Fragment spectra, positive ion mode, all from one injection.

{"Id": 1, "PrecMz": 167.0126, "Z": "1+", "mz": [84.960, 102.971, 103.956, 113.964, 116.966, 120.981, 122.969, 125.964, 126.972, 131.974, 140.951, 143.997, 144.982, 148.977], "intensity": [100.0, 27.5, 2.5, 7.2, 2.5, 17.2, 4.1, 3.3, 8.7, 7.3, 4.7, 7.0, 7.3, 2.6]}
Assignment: Likely inorganic or metal-containing ion. (p = 0.80). Retention 11.3 min.

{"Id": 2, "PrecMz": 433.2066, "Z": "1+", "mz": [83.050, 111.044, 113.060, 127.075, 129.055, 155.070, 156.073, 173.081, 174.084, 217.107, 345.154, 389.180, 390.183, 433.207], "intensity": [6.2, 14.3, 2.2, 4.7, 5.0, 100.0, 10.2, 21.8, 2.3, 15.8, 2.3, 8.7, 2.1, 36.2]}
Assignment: [M+H]+ of C20H32O10; best candidate, uncertain: 1,4,7,14,17,20-hexaoxacyclohexacosane-8,13,21,26-tetrone, O=C1CCCCC(=O)OCCOCCOC(=O)CCCCC(=O)OCCOCCO1. Likely class: Carboxylic acids and derivatives. (p = 0.67). Retention 11.3 min.
Peaks: 83.050: C5H7O+ | 111.044: C6H7O2+ | 127.075: C7H11O2+ | 129.055: C6H9O3+ | 173.081: C8H13O4+ | 217.107: C10H17O5+ | 389.180: C18H29O9+ | 433.207: precursor
Candidates for C20H32O10 [M+H]+, with the chance of each: 1,4,7,14,17,20-hexaoxacyclohexacosane-8,13,21,26-tetrone, O=C1CCCCC(=O)OCCOCCOC(=O)CCCCC(=O)OCCOCCO1: 67% | other: 33%

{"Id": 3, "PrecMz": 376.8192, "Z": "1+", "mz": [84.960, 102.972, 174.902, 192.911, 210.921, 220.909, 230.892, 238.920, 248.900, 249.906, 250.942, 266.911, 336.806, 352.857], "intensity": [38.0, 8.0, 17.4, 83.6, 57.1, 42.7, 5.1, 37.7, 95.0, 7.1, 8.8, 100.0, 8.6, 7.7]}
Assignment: Likely inorganic or metal-containing ion. (p = 0.80). Retention 11.3 min.

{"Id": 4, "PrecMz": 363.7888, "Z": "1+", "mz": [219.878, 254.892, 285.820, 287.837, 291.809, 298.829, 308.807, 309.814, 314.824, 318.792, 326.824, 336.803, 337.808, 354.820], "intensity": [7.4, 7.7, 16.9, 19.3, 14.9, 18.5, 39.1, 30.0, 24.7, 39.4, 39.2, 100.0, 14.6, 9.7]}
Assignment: Likely inorganic or metal-containing ion. (p = 0.80). Retention 11.3 min.

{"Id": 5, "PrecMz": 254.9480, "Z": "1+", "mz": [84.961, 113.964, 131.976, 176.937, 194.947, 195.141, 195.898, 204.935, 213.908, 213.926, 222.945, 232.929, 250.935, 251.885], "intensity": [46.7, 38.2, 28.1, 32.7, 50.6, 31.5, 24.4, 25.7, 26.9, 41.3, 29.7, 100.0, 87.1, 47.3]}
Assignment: Likely inorganic or metal-containing ion. (p = 0.80). Retention 11.3 min.

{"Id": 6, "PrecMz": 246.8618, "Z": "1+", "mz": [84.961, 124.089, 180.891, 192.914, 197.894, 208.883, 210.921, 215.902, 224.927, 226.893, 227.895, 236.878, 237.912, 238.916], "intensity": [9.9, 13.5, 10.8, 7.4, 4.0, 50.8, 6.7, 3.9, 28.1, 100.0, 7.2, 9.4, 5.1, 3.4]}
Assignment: Likely inorganic or metal-containing ion. (p = 0.80). Retention 11.3 min.

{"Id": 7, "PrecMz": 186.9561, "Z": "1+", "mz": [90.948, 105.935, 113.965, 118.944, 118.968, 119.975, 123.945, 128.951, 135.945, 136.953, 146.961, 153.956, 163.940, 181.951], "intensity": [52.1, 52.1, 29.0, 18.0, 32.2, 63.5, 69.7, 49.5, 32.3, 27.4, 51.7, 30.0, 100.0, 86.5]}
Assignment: Likely inorganic or metal-containing ion. (p = 0.80). Retention 11.3 min.

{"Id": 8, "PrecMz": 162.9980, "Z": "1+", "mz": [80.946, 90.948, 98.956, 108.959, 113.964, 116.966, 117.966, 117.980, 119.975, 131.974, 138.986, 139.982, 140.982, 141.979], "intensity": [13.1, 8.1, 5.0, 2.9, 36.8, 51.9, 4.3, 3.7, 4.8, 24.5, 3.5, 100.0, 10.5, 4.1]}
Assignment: Likely inorganic or metal-containing ion. (p = 0.80). Retention 11.4 min.

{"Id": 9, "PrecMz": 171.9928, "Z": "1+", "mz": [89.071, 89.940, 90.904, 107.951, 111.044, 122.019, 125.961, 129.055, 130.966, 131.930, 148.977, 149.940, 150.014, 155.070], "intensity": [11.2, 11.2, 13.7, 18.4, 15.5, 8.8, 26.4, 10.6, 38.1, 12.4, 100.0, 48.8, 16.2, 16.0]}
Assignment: Likely inorganic or metal-containing ion. (p = 0.80). Retention 11.4 min.

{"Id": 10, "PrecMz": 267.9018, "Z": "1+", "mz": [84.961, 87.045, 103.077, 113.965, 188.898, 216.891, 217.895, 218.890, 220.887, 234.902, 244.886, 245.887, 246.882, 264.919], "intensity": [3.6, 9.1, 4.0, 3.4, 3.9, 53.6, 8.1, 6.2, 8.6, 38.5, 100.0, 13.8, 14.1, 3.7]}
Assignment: Likely inorganic or metal-containing ion. (p = 0.80). Retention 11.4 min.

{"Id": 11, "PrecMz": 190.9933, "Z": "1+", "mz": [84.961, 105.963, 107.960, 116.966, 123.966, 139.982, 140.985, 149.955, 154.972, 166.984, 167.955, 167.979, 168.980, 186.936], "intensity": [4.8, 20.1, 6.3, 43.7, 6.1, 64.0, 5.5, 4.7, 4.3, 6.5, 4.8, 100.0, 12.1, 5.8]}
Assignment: Likely inorganic or metal-containing ion. (p = 0.80). Retention 11.4 min.

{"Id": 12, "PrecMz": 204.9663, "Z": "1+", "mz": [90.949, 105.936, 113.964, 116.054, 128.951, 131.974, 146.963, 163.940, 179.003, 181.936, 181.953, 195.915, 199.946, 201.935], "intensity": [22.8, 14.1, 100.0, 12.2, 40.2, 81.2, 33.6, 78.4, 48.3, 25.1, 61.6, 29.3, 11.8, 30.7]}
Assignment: Likely inorganic or metal-containing ion. (p = 0.80). Retention 11.4 min.

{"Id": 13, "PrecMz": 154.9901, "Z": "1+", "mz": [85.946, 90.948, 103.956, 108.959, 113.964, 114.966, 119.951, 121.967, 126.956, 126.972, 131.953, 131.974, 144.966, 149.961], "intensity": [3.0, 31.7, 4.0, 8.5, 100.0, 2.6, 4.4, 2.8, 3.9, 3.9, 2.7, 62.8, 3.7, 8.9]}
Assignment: Likely inorganic or metal-containing ion. (p = 0.80). Retention 11.4 min.

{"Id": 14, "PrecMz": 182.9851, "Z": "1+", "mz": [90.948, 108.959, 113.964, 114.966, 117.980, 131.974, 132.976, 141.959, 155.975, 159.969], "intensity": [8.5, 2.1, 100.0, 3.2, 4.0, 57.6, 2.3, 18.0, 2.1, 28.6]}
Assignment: Likely inorganic or metal-containing ion. (p = 0.80). Retention 11.5 min.

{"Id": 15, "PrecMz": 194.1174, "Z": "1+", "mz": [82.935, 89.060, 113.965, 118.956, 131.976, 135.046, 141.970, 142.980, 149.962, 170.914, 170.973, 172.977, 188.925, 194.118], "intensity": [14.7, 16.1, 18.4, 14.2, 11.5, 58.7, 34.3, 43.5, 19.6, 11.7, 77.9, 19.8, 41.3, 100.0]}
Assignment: The ion is C11H16NO2+. Much of the strong signal is not assigned to this ion. Retention 11.5 min.

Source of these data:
Organism: Homo sapiens
Instrument: Q Exactive
Study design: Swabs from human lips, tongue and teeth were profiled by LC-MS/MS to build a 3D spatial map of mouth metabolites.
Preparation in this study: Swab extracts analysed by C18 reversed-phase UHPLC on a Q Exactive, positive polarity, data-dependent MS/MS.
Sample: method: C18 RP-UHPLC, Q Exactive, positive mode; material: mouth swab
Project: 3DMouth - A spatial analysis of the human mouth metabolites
